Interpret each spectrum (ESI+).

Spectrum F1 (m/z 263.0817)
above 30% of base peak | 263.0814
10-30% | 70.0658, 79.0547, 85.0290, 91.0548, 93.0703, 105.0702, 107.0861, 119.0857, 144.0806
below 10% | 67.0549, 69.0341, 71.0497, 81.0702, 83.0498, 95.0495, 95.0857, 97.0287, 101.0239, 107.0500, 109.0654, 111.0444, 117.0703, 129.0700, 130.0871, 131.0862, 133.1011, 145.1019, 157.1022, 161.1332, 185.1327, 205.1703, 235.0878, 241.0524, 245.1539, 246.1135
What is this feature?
Precursor loses CO to 235.0878. Candidate ion formulas, none certain: C16H11N2O2+ (82% of fragment height). Under C16H11N2O2+: peaks explained: 235.0878 C15H11N2O+, 97.0287 C5H5O2+, 85.0290 C4H5O2+, 69.0341 C4H5O+. RT 570 s.

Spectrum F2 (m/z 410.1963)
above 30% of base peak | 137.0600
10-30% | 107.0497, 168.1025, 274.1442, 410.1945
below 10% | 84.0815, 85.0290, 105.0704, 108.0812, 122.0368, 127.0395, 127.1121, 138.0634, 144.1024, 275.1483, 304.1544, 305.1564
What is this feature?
C24H28NO5+; most likely C24H27NO5 as [M+H]+. No structure assigned. Estimated probability 0.75. RT 572 s.
Peak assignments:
- 410.1945 precursor
- 274.1442 C16H20NO3+
- 168.1025 C9H14NO2+
- 137.0600 C8H9O2+
- 107.0497 C7H7O+
- 105.0704 C8H9+
- 84.0815 C5H10N+

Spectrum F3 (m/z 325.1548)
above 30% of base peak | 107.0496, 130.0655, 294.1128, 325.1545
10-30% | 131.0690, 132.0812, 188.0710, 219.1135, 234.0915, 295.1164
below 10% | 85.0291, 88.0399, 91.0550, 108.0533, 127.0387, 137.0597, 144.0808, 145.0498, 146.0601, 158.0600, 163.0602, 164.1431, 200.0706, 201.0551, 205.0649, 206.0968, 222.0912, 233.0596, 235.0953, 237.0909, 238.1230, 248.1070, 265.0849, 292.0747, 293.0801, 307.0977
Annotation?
C19H21N2O3+; most likely C19H20N2O3 as [M+H]+. No structure assigned. Estimated probability 0.82. RT 569 s.
Peak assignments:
- 325.1545 precursor
- 294.1128 C18H16NO3+
- 248.1070 C17H14NO+
- 238.1230 C16H16NO+
- 234.0915 C16H12NO+
- 219.1135 C12H15N2O2+
- 206.0968 C15H12N+
- 188.0710 C11H10NO2+
- 146.0601 C9H8NO+
- 144.0808 C10H10N+
- 132.0812 C9H10N+
- 130.0655 C9H8N+
- 107.0496 C7H7O+
- 88.0399 C3H6NO2+
- 85.0291 C4H5O2+

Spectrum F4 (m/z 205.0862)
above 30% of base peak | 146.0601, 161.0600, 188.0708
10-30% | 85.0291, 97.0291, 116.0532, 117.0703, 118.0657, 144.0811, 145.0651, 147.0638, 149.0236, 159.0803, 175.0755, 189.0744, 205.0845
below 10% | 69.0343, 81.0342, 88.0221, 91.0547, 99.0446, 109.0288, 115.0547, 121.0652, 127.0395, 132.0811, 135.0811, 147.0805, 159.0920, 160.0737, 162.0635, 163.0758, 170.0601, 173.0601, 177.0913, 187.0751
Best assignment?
Tentative composition C12H13O3+. Much of the strong signal is not assigned to this ion. RT 566 s.

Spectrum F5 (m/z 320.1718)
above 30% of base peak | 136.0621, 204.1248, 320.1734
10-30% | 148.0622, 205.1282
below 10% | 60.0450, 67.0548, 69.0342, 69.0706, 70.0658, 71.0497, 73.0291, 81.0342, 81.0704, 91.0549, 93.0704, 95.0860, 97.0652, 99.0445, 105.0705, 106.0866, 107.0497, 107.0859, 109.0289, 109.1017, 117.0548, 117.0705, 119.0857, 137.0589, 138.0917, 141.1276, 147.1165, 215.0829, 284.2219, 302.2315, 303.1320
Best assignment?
C15H22N5O3+; most likely C15H21N5O3 as [M+H]+. No structure assigned. Estimated probability 0.96. RT 573 s.
Peak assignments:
- 320.1734 precursor
- 204.1248 C10H14N5+
- 148.0622 C6H6N5+
- 136.0621 C5H6N5+
- 119.0857 C9H11+
- 117.0548 C5H9O3+
- 107.0497 C7H7O+
- 99.0445 C5H7O2+
- 71.0497 C4H7O+
- 69.0706 C5H9+
- 69.0342 C4H5O+
Ranked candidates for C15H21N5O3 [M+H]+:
- CC(C)=CCNc1ncnc2c1ncn2C1CC(O)C(CO)O1 (30%)
- 5  -Deoxy-deoxyzeatin riboside, CC(C)=CCNc1ncnc2c1ncn2C1OC(C)C(O)C1O (4%)
- not listed (66%)

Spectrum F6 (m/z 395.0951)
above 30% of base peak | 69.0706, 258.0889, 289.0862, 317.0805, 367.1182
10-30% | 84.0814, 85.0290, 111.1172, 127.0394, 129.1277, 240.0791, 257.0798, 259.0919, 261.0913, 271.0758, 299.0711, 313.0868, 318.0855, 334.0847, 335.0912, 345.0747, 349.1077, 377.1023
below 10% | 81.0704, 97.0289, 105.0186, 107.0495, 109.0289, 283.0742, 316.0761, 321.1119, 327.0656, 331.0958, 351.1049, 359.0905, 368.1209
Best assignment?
Small ions: 129.1277 C8H17O+, 127.0394 C6H7O3+, 111.1172 C8H15+, 107.0495 C7H7O+, 105.0186 C3H5O4+, 85.0290 C4H5O2+, 84.0814 C5H10N+, 69.0706 C5H9+. RT 571 s.

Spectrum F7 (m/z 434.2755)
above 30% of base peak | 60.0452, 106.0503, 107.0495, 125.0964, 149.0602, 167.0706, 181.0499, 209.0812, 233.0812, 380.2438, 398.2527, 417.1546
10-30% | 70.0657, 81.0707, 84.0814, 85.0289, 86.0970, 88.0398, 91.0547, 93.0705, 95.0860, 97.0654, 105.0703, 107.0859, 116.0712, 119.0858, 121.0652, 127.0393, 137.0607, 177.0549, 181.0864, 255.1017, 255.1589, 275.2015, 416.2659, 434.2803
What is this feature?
C21H40NO8+; most likely C21H39NO8 as [M+H]+. No structure assigned. Estimated probability 0.90. RT 572 s.
Peak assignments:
- 434.2803 precursor
- 416.2659 C21H38NO7+
- 380.2438 C21H34NO5+
- 275.2015 C18H27O2+
- 233.0812 C13H13O4+
- 209.0812 C11H13O4+
- 181.0864 C10H13O3+
- 181.0499 C9H9O4+
- 177.0549 C10H9O3+
- 167.0706 C9H11O3+
- 149.0602 C9H9O2+
- 137.0607 C8H9O2+
- 127.0393 C6H7O3+
- 125.0964 C8H13O+
- 121.0652 C8H9O+
- 119.0858 C9H11+
- 116.0712 C5H10NO2+
- 107.0859 C8H11+
- 107.0495 C7H7O+
- 106.0503 C3H8NO3+
- 105.0703 C8H9+
- 97.0654 C6H9O+
- 95.0860 C7H11+
- 93.0705 C7H9+
- 91.0547 C7H7+
- 88.0398 C3H6NO2+
- 86.0970 C5H12N+
- 85.0289 C4H5O2+
- 84.0814 C5H10N+
- 81.0707 C6H9+
- 70.0657 C4H8N+
- 60.0452 C2H6NO+

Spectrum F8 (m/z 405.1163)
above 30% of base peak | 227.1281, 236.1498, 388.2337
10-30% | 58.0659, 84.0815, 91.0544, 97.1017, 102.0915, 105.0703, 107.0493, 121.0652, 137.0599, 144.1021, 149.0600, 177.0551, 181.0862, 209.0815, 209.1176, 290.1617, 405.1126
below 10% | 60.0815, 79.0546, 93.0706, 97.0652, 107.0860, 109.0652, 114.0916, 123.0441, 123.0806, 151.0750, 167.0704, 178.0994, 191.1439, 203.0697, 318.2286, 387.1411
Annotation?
Small ions: 144.1021 C7H14NO2+, 121.0652 C8H9O+, 114.0916 C6H12NO+, 107.0493 C7H7O+, 105.0703 C8H9+, 102.0915 C5H12NO+, 97.1017 C7H13+, 91.0544 C7H7+, 84.0815 C5H10N+. RT 567 s.

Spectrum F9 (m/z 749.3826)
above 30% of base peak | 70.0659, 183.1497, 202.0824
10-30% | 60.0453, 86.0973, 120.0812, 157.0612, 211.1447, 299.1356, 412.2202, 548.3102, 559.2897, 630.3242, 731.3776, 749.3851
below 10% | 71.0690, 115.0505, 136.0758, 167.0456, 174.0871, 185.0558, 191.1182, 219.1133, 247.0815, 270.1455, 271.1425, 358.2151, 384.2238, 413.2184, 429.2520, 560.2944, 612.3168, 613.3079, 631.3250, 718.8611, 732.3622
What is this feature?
Small ions: 157.0612 C6H9N2O3+, 120.0812 C8H10N+, 115.0505 C4H7N2O2+, 86.0973 C5H12N+. RT 572 s.

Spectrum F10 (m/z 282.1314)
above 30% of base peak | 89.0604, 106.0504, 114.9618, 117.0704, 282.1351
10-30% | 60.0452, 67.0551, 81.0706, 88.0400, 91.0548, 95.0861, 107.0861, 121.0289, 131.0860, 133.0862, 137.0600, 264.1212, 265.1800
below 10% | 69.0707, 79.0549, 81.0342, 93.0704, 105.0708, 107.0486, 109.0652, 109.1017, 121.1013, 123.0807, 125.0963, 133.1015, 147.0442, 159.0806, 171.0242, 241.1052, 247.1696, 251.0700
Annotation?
Precursor loses H2O to 264.1212. Small ions: 133.0862 C6H13O3+, 131.0860 C10H11+, 125.0963 C8H13O+, 123.0807 C8H11O+, 121.1013 C9H13+, 117.0704 C9H9+, 109.1017 C8H13+, 109.0652 C7H9O+, 107.0861 C8H11+, 106.0504 C3H8NO3+, 95.0861 C7H11+, 93.0704 C7H9+, 91.0548 C7H7+, 89.0604 C4H9O2+, 88.0400 C3H6NO2+, 81.0706 C6H9+, 81.0342 C5H5O+, 79.0549 C6H7+. RT 572 s.

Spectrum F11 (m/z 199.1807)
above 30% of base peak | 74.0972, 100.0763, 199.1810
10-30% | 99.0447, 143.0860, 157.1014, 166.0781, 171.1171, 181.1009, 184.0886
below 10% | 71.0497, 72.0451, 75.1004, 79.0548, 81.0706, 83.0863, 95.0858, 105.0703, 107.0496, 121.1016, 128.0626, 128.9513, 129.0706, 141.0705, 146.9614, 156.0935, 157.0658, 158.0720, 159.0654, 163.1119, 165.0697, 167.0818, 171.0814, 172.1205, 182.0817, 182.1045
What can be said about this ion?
C11H23N2O+; most likely C11H22N2O as [M+H]+. No structure assigned. This scan alone may not settle the call. Estimated probability 0.91. RT 568 s.
Peak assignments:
- 199.1810 precursor
- 121.1016 C9H13+
- 107.0496 C7H7O+
- 105.0703 C8H9+
- 100.0763 C5H10NO+
- 95.0858 C7H11+
- 83.0863 C6H11+
- 81.0706 C6H9+
- 79.0548 C6H7+
- 74.0972 C4H12N+
- 72.0451 C3H6NO+
- 71.0497 C4H7O+
Ranked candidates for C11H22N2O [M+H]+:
- 3-cyclohexyl-1,1-diethylurea, CCN(CC)C(=O)NC1CCCCC1 (15%)
- 3-(cyclopentylmethyl)-1,1-diethylurea, CCN(CC)C(=O)NCC1CCCC1 (5%)
- not listed (80%)

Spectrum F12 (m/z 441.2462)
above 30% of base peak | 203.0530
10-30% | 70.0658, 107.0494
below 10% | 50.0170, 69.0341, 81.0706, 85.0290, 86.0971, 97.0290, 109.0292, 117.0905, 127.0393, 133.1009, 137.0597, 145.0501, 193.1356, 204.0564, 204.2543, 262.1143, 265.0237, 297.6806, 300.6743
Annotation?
Small ions: 127.0393 C6H7O3+, 107.0494 C7H7O+, 97.0290 C5H5O2+, 86.0971 C5H12N+, 85.0290 C4H5O2+, 70.0658 C4H8N+. RT 570 s.

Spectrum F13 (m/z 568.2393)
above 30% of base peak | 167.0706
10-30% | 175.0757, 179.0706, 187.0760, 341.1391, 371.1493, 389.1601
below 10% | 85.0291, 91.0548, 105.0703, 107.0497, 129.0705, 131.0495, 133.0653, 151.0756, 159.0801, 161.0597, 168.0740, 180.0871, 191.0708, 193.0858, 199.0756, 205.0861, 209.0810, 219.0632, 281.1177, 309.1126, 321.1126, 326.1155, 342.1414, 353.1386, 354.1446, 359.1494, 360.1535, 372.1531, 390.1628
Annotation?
Tentatively Scorzonoside, COc1cc(C2Oc3c(OC)cc(C=CCO)cc3C2CO)cc(OC)c1OC1OC(CO)C(O)C(O)C1O or a related isomer (C27H34O12, [M+NH4]+). Likely class: 2-arylbenzofuran flavonoids. Estimated probability 0.52. RT 575 s.
Peak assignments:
- 389.1601 C21H25O7+
- 359.1494 C20H23O6+
- 341.1391 C20H21O5+
- 309.1126 C19H17O4+
- 281.1177 C18H17O3+
- 205.0861 C12H13O3+
- 191.0708 C11H11O3+
- 187.0760 C12H11O2+
- 179.0706 C10H11O3+
- 175.0757 C11H11O2+
- 167.0706 C9H11O3+
- 161.0597 C10H9O2+
- 107.0497 C7H7O+
- 85.0291 C4H5O2+
Ranked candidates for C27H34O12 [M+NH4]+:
- Scorzonoside, COc1cc(C2Oc3c(OC)cc(C=CCO)cc3C2CO)cc(OC)c1OC1OC(CO)C(O)C(O)C1O (13%)
- COc1cc(C2Oc3c(OC)cc(C=CCO)cc3C2COC2OC(CO)C(O)C(O)C2O)cc(OC)c1O (4%)
- not listed (83%)

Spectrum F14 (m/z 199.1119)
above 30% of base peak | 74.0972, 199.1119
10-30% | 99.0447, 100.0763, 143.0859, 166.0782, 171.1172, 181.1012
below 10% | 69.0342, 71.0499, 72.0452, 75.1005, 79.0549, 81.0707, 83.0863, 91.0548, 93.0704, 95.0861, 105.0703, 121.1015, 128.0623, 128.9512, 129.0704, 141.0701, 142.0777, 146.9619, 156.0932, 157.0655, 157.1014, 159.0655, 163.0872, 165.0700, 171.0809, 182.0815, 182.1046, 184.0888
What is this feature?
Ion formula C14H15O+; adduct and structure open. This ion alone may not settle the call. RT 571 s.

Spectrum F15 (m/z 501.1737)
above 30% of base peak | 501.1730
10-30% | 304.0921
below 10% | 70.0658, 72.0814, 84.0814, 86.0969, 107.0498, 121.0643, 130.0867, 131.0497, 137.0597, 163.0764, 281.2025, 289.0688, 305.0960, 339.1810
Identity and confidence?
Tentative composition C24H30NaO10+. Estimated probability 0.53. RT 567 s.
Peak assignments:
- 501.1730 precursor
- 304.0921 C14H17NaO6+•
- 289.0688 C13H14NaO6+

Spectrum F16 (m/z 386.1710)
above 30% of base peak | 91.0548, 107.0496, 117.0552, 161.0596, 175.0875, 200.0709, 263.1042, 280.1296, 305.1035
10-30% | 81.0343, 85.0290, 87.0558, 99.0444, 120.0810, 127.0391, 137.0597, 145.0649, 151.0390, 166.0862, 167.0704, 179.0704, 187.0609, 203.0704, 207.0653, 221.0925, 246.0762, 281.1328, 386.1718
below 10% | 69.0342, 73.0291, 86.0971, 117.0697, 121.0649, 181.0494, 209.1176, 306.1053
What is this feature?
Small ions: 127.0391 C6H7O3+, 121.0649 C8H9O+, 120.0810 C8H10N+, 117.0552 C5H9O3+, 107.0496 C7H7O+, 99.0444 C5H7O2+, 91.0548 C7H7+, 87.0558 C3H7N2O+, 86.0971 C5H12N+, 85.0290 C4H5O2+, 81.0343 C5H5O+, 73.0291 C3H5O2+, 69.0342 C4H5O+. RT 573 s.

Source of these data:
Source: Cyrtopodium glutiniferum
Instrument: Q Exactive Plus
Preparation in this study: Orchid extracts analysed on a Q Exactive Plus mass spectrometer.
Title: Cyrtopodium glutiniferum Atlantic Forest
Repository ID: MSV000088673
